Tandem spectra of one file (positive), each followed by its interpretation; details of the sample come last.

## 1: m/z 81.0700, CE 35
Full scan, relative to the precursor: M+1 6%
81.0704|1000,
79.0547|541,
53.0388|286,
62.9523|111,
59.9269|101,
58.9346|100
Ion formula C6H9+; adduct and structure open. Observed at 13.1 min.

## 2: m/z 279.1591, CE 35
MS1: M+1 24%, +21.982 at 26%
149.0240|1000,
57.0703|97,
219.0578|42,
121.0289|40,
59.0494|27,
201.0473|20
[M+H]+ of C16H22O4; probably Dibutyl phthalate, CCCCOC(=O)c1ccccc1C(=O)OCCCC or a near isomer. Confidence 0.82. Observed at 13.1 min.
Candidates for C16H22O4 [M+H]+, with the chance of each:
- Dibutyl phthalate, CCCCOC(=O)c1ccccc1C(=O)OCCCC: 82%
- Diisobutyl phthalate, CC(C)COC(=O)c1ccccc1C(=O)OCC(C)C: 6%
- none of these: 12%
Annotated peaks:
- 57.0703 = C4H9+
- 121.0289 = C7H5O2+ loss of C9H18O2
- 149.0240 = C8H5O3+ loss of C8H18O

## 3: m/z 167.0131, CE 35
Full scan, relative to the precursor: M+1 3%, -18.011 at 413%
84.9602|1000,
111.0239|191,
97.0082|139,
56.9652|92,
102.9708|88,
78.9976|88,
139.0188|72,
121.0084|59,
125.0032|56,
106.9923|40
Likely calcium adduct ion: CaC5H7N2O2+. Confidence 0.70. Observed at 13.1 min.

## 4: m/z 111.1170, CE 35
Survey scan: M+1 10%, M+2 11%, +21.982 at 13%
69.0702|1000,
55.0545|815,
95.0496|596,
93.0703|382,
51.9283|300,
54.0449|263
Ion formula C8H15+; adduct and structure open. A better scan would help confirm this. Confidence 0.98. Observed at 13.1 min.
Annotated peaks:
- 55.0545 = C4H7+ loss of C4H8
- 69.0702 = C5H9+ loss of C3H6

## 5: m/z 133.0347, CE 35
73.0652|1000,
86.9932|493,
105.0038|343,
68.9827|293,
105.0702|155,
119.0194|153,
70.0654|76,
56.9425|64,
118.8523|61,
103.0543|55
Likely magnesium adduct ion: MgC3H9O4+. Confidence 0.97. The spectrum may be mixed. Observed at 13.1 min.

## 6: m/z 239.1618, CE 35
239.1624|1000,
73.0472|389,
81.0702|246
Likely siloxane background ion. A better scan would help confirm this. Confidence 0.93. The spectrum may be mixed. Observed at 13.1 min.

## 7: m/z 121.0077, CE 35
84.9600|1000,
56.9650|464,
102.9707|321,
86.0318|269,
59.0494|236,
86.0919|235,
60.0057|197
Likely inorganic or metal-containing ion. Confidence 0.80. The spectrum may be mixed. Observed at 13.1 min.

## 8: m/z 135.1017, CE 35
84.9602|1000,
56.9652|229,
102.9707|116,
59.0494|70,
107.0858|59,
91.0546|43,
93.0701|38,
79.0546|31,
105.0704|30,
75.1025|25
Ion formula probably C6H15O3+. Much of the strong signal is not assigned to this ion. The spectrum may be mixed. Observed at 13.1 min.

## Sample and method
Organism: Vibrio cholerae
Acquired on: Thermo Fusion Orbitrap
Run details: strain: N16961 background; material: bacterial cells; method: rp pos
Dataset: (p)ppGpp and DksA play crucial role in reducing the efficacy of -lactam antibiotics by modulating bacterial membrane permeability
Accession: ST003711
